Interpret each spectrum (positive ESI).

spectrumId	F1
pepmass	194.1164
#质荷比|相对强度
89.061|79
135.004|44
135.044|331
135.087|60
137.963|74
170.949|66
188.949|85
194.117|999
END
Ion formula C11H16NO2+; adduct and structure open. A better scan would help confirm this. tR 650 s.
Fragment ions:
  135.044 = C8H7O2+ (loss of C3H9N)
  194.117 = precursor

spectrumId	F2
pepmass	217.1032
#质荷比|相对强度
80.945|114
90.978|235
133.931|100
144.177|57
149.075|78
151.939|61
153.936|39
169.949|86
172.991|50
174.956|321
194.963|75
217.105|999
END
Likely inorganic or metal-containing ion. A better scan would help confirm this. tR 683 s.

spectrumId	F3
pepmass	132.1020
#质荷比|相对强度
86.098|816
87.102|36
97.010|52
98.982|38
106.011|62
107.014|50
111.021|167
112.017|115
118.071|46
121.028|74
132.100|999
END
Low-mass fragments fit 86.098 C5H12N+. Commonly read as 86.098 (leucine or isoleucine immonium), though other structures fit. Tentative formulas, best first: C6H14NO2+, score 0.14. tR 663 s.

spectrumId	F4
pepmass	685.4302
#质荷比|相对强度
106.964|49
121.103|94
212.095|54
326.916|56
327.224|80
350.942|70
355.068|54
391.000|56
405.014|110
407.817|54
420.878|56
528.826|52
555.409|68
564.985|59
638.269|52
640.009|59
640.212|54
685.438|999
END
Ion formula probably C42H63NaO4P+. Another ion of the same compound would help confirm this. tR 690 s.

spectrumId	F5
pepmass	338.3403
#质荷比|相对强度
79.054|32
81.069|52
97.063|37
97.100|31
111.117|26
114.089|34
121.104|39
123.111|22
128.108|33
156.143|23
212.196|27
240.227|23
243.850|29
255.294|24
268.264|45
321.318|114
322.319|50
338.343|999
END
Ion formula probably C22H44NO+. tR 691 s.
Fragment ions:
  79.054 = C6H7+
  81.069 = C6H9+
  97.063 = C6H9O+
  97.100 = C7H13+
  111.117 = C8H15+
  128.108 = C7H14NO+
  268.264 = C17H34NO+ (loss of C5H10)
  321.318 = C22H41O+ (loss of NH3)
  338.343 = precursor

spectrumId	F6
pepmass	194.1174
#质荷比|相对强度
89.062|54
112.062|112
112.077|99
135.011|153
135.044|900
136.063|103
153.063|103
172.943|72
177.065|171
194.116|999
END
C11H16NO2+; most likely C11H15NO2 as [M+H]+. No structure assigned. tR 681 s.
Structure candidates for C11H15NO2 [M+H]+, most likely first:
  1,3-Benzodioxolylbutanamine, CCC(N)Cc1ccc2c(c1)OCO2, p=0.04
  N-(1,3-benzodioxol-5-ylmethyl)propan-2-amine, CC(C)NCc1ccc2c(c1)OCO2, p=0.04
  N-ethyl-2-methoxy-N-methylbenzamide, CCN(C)C(=O)c1ccccc1OC, p=0.03
  none of these, p=0.89
Fragment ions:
  112.077 = C6H10NO+ (loss of C5H6O)
  135.044 = C8H7O2+ (loss of C3H9N)
  194.116 = precursor

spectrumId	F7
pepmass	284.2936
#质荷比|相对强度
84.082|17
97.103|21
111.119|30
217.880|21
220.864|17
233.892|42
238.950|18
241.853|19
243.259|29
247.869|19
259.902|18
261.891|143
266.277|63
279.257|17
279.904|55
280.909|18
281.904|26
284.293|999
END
Ion formula probably C18H38NO+. tR 697 s.

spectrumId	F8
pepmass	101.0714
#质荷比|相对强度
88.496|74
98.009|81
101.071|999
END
Ion formula probably C4H9N2O+. A better scan would help confirm this. tR 660 s.

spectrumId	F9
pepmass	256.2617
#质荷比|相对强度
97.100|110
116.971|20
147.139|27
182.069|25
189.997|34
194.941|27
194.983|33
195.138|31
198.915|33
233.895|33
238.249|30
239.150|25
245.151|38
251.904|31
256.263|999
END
Ion formula probably C16H34NO+. A better scan would help confirm this. tR 644 s.

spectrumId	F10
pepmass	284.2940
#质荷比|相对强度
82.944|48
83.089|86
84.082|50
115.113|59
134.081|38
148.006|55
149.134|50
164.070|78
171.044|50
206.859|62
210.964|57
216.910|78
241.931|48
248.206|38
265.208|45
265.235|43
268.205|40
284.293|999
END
Ion formula probably C18H38NO+. tR 628 s.

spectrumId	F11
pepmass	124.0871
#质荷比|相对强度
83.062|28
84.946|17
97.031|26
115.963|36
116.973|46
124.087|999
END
Ion formula C6H10N3+; adduct and structure open. A better scan would help confirm this. tR 673 s.

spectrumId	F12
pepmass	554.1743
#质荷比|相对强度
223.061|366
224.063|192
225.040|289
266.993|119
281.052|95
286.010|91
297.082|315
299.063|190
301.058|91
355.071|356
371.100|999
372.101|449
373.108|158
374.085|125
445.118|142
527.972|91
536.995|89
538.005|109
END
Likely siloxane background ion. A better scan would help confirm this. tR 632 s.

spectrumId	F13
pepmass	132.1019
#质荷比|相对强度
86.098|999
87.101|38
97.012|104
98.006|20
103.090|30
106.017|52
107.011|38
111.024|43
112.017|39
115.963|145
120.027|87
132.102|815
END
Ion formula C6H14NO2+; adduct and structure open. A better scan would help confirm this. tR 695 s.

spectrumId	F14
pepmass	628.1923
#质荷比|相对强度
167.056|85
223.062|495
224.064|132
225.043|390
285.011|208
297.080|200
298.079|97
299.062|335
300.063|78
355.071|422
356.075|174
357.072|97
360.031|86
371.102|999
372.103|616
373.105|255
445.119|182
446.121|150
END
Likely siloxane background ion. tR 682 s.

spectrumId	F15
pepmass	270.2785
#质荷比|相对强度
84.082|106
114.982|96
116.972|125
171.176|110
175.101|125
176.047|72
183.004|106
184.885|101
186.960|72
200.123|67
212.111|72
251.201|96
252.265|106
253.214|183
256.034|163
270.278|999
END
Ion formula probably C17H36NO+. A better scan would help confirm this. tR 678 s.

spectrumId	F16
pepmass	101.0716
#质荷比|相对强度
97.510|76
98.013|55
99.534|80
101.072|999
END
Ion formula probably C4H9N2O+. A better scan would help confirm this. tR 661 s.

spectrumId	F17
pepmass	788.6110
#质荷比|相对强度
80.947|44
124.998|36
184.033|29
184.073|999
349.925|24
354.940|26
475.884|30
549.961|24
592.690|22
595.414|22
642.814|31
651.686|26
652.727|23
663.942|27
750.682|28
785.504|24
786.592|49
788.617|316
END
C44H87NO8P+; most likely C44H86NO8P as [M+H]+. No structure assigned. A better scan would help confirm this. tR 685 s.
Fragment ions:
  184.073 = C5H15NO4P+
  788.617 = precursor

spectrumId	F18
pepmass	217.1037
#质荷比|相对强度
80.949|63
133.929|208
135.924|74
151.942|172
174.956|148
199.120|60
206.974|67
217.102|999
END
Likely inorganic or metal-containing ion. A better scan would help confirm this. tR 716 s.

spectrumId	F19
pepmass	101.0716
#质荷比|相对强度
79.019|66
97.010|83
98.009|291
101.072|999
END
Ion formula probably C4H9N2O+. A better scan would help confirm this. tR 659 s.

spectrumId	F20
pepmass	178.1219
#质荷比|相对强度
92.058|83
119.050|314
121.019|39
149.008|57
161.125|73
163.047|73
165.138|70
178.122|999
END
Ion formula C11H16NO+; adduct and structure open. A better scan would help confirm this. tR 628 s.

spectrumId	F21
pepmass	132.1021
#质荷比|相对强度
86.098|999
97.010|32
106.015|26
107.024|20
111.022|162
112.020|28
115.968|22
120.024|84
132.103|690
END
C6H14NO2+; most likely C6H13NO2 as [M+H]+. No structure assigned. Class: Carboxylic acids and derivatives. A better scan would help confirm this. tR 638 s.
Structure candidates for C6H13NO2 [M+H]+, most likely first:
  Leucine, CC(C)CC(N)C(=O)O, p=0.39
  Isoleucine, CCC(C)C(N)C(=O)O, p=0.11
  none of these, p=0.50
Fragment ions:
  86.098 = C5H12N+ (loss of CH2O2)
  132.103 = precursor

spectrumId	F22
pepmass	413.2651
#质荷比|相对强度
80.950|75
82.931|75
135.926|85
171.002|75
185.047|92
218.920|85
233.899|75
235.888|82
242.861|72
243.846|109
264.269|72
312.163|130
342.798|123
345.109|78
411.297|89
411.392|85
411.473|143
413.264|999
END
Ion formula probably C24H38NaO4+. A better scan would help confirm this. tR 700 s.

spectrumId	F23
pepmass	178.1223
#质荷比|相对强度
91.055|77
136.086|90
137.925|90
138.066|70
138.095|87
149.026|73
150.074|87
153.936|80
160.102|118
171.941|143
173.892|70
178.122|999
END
Ion formula C11H16NO+; adduct and structure open. A better scan would help confirm this. tR 694 s.

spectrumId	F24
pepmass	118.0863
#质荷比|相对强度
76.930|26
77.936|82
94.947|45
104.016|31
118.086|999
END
Ion formula probably C5H12NO2+. tR 643 s.

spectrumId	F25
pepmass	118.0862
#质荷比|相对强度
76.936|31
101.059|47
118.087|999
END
Ion formula probably C5H12NO2+. A better scan would help confirm this. tR 710 s.
Fragment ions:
  101.059 = C5H9O2+ (loss of NH3)
  118.087 = precursor

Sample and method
Acquired on: maXis
Run type: blank
Study: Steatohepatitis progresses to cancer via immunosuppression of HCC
